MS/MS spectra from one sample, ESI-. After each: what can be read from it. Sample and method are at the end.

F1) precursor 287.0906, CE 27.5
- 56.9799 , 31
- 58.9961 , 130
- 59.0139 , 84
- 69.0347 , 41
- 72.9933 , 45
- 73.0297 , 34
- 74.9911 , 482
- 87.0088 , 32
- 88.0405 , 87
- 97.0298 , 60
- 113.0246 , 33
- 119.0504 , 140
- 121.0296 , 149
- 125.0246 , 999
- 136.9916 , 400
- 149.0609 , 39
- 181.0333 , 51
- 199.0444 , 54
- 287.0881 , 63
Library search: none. Formula: undetermined. Low-mass fragments fit 125.0246 C6H5O3-, 97.0298 C5H5O2-, 88.0405 C3H6NO2-, 59.0139 C2H3O2-.

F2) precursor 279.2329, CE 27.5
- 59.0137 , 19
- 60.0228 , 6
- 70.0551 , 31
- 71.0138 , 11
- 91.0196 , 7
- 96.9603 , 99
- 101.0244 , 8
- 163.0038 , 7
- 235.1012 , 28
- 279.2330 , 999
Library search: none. Formula: undetermined. Low-mass fragments fit 71.0138 C3H3O2-, 59.0137 C2H3O2-.

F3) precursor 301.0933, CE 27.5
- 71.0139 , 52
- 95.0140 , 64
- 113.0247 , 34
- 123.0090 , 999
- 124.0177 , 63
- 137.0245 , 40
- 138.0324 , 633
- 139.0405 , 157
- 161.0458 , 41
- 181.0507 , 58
Tentatively Tachioside, COc1cc(OC2OC(CO)C(O)C(O)C2O)ccc1O or a related isomer (C13H18O8, [M-H]-).
Fragment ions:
  181.0507 C9H9O4-
  161.0458 C6H9O5-
  139.0405 C7H7O3-
  138.0324 C7H6O3-•
  137.0245 C7H5O3-
  95.0140 C5H3O2-
  71.0139 C3H3O2-
Candidates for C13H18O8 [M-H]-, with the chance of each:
  Tachioside, COc1cc(OC2OC(CO)C(O)C(O)C2O)ccc1O, p=0.18
  Methoxybenzenediol + O-Hex, COc1cc(O)ccc1OC1OC(CO)C(O)C(O)C1O, p=0.05
  not listed, p=0.77

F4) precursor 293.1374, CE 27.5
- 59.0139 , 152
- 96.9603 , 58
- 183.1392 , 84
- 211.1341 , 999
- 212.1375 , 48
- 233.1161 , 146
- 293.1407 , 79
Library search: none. Candidate ion formulas, none certain: C14H20F3O3-, score 0.23. Precursor loses C2H4O2 to 233.1161. Low-mass fragments fit 59.0139 C2H3O2-.

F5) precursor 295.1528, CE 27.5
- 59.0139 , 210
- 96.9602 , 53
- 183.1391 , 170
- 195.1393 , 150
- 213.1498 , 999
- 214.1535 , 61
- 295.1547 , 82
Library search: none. Candidate ion formulas, none certain: C14H22F3O3-, score 0.29. Low-mass fragments fit 59.0139 C2H3O2-.

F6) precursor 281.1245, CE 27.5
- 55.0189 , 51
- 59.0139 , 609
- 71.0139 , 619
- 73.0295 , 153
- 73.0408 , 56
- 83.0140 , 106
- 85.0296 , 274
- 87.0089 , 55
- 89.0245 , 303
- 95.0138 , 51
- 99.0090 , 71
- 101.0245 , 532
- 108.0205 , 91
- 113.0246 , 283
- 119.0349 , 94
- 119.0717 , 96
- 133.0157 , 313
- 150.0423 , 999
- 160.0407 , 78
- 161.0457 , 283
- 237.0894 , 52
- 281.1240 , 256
Ion C11H21O8-, likely [M-H]- of C11H22O8; structure open.
Fragment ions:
  281.1240 precursor
  161.0457 C6H9O5-
  119.0717 C5H11O3-
  119.0349 C4H7O4-
  113.0246 C5H5O3-
  101.0245 C4H5O3-
  99.0090 C4H3O3-
  95.0138 C5H3O2-
  89.0245 C3H5O3-
  87.0089 C3H3O3-
  85.0296 C4H5O2-
  83.0140 C4H3O2-
  73.0295 C3H5O2-
  71.0139 C3H3O2-
  59.0139 C2H3O2-
  55.0189 C3H3O-
Candidates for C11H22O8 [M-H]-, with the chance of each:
  CC(O)C(O)CCOC1OC(CO)C(O)C(O)C1O, p=0.06
  CC(C)(O)C(O)COC1OC(CO)C(O)C(O)C1O (in silico), p=0.05
  not listed, p=0.89

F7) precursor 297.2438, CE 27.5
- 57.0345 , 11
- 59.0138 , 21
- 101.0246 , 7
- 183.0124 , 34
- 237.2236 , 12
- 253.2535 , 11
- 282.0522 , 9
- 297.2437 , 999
Ion formula C18H33O3-; adduct and structure open.
Fragment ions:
  297.2437 precursor
  253.2535 C17H33O- loss of CO2
  237.2236 C16H29O- loss of C2H4O2
  101.0246 C4H5O3-
  59.0138 C2H3O2-
  57.0345 C3H5O-

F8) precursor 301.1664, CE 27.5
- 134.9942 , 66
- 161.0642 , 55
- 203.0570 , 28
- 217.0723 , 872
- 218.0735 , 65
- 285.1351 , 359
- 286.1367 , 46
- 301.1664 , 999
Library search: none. Candidate ion formulas, none certain: C15H25O6-, score 0.68. The first would be C15H26O6 as [M-H]-. Under C15H25O6-: fragment formulas: 285.1351 C14H21O6-, 217.0723 C9H13O6-, 134.9942 C3H3O6-.

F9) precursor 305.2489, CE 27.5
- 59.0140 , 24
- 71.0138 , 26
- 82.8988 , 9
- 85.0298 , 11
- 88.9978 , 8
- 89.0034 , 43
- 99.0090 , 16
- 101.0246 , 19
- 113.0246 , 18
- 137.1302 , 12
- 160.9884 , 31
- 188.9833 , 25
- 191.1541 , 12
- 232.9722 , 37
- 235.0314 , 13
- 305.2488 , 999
Tentatively the lipid FA 20:3 (C20H34O2, [M-H]-).

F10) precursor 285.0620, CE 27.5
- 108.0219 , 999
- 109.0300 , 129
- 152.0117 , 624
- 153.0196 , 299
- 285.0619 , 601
Tentatively O=C(O)c1cc(OC2OCC(O)C(O)C2O)ccc1O or a related isomer (C12H14O8, [M-H]-).
Fragment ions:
  285.0619 precursor
  153.0196 C7H5O4-
  152.0117 C7H4O4-•
  109.0300 C6H5O2-
  108.0219 C6H4O2-•
Candidates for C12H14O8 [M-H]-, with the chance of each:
  O=C(O)c1cc(OC2OCC(O)C(O)C2O)ccc1O, p=0.41
  2,3-dihydroxybenzoic acid, O=C(O)c1cccc(OC2OCC(O)C(O)C2O)c1O, p=0.04
  not listed, p=0.55

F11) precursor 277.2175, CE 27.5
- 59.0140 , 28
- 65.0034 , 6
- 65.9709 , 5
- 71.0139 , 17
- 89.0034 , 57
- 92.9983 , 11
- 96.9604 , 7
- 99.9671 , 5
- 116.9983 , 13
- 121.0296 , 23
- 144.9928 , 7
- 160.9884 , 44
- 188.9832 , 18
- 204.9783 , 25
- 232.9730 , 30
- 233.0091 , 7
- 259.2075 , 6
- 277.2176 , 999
Ion formula C18H29O2-; adduct and structure open.

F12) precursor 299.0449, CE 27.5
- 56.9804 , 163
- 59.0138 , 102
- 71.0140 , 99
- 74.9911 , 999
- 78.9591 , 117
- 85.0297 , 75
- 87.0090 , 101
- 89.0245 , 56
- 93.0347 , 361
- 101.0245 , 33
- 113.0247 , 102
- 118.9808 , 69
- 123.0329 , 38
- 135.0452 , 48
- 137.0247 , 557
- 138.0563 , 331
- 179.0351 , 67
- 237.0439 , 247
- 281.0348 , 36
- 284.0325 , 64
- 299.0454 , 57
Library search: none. Candidate ion formulas, none certain: C10H11N4O5S-, score 0.50. Low-mass fragments fit 138.0563 C7H8NO2-, 113.0247 C5H5O3-, 93.0347 C6H5O-, 89.0245 C3H5O3-, 87.0090 C3H3O3-, 85.0297 C4H5O2-, 71.0140 C3H3O2-, 59.0138 C2H3O2-. Possible markers: 93.0347 (phenolate).

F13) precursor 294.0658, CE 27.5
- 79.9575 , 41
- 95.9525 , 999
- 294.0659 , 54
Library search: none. Candidate ion formulas, none certain: C10H16NO7S-, score 0.60. The first would be C10H17NO7S as [M-H]-.

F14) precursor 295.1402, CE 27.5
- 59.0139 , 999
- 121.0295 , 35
Ion C12H23O8-, likely [M+CH3COO]- of C10H20O6; structure open.
Fragment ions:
  59.0139 C2H3O2-

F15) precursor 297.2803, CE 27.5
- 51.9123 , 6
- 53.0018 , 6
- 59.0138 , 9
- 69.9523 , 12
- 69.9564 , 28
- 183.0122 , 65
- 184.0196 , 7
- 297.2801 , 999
Ion C19H37O2-, likely [M-H]- of C19H38O2; structure open.

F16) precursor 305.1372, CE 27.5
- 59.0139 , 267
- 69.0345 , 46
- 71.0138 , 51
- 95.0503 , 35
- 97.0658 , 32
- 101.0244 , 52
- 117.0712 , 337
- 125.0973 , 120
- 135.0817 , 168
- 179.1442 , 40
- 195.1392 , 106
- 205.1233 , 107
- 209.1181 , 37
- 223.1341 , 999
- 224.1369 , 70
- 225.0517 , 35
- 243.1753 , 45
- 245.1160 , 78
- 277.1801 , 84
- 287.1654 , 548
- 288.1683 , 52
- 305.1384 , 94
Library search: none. Formula: undetermined. Low-mass fragments fit 135.0817 C9H11O-, 125.0973 C8H13O-, 117.0712 C9H9-, 101.0244 C4H5O3-, 71.0138 C3H3O2-, 59.0139 C2H3O2-.

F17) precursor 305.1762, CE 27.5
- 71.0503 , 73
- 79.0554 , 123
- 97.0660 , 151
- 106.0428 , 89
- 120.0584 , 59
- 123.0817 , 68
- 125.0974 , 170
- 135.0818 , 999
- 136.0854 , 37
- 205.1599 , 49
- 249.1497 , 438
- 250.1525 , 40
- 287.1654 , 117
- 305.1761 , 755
Tentatively the lipid FA 18:5;O2 (C18H26O4, [M-H]-).
Fragment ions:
  305.1761 precursor
  287.1654 C18H23O3- loss of H2O
  249.1497 C15H21O3- loss of C3H4O
  205.1599 C14H21O-
  135.0818 C9H11O-
  125.0974 C8H13O-
  123.0817 C8H11O-
  97.0660 C6H9O-
  79.0554 C6H7-
  71.0503 C4H7O-

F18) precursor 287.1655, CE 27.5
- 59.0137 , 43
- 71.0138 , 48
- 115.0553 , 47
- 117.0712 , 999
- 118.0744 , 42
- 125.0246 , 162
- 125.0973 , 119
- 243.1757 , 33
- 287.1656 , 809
Tentatively the lipid FA 18:6;O (C18H24O3, [M-H]-).
Fragment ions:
  287.1656 precursor
  125.0973 C8H13O-
  125.0246 C6H5O3-
  117.0712 C9H9-
  115.0553 C9H7-
  71.0138 C3H3O2-
  59.0137 C2H3O2-

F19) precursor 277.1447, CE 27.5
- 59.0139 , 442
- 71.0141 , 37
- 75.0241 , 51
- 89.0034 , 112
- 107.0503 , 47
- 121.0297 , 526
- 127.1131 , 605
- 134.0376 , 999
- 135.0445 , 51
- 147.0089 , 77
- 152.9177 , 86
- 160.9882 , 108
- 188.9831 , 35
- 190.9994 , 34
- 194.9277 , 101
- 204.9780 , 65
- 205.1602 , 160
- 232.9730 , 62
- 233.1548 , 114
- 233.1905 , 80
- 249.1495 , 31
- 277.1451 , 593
Ion C16H21O4-, likely [M-H]- of C16H22O4; structure open.
Fragment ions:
  277.1451 precursor
  233.1548 C15H21O2- loss of CO2
  205.1602 C14H21O- loss of C2O3
  135.0445 C8H7O2-
  134.0376 C8H6O2-•
  127.1131 C8H15O-
  121.0297 C7H5O2-
  107.0503 C7H7O-
  59.0139 C2H3O2-
Candidates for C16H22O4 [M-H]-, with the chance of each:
  MEHP, CCCCC(CC)COC(=O)c1ccccc1C(=O)O, p=0.30
  Octyl hydrogen phthalate, CCCCCCCCOC(=O)c1ccccc1C(=O)O, p=0.11
  not listed, p=0.59

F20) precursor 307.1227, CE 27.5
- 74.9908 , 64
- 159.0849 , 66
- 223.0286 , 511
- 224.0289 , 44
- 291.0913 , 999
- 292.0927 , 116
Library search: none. Candidate ion formulas, none certain: C13H23O6S-, score 0.61. The first would be C13H24O6S as [M-H]-. Under C13H23O6S-: fragments: 291.0913 C12H19O6S-, 223.0286 C7H11O6S-, 159.0849 C8H15OS-, 74.9908 C2H3OS-.

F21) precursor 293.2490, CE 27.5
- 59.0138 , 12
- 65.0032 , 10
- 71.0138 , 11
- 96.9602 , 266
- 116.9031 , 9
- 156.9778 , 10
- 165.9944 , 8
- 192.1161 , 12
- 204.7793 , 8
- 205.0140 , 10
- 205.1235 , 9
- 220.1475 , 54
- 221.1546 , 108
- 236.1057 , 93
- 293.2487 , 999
Best ion formula, uncertain: C19H33O2-.

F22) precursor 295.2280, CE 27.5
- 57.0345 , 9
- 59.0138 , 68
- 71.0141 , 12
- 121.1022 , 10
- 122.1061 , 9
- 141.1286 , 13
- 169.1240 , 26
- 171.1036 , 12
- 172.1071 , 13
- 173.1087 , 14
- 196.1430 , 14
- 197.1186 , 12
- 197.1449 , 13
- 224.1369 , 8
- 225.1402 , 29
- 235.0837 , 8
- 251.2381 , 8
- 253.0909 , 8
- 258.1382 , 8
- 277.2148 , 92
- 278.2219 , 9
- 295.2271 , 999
Best ion formula, uncertain: C18H31O3-. This spectrum alone may not be enough to confirm it.

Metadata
Organism listed for the study: Phyllostachys edulis
Mass spectrometer: Q Exactive
Project: Reference metabolome of Phyllostachys edulis, several tissues, redundant spectra removed
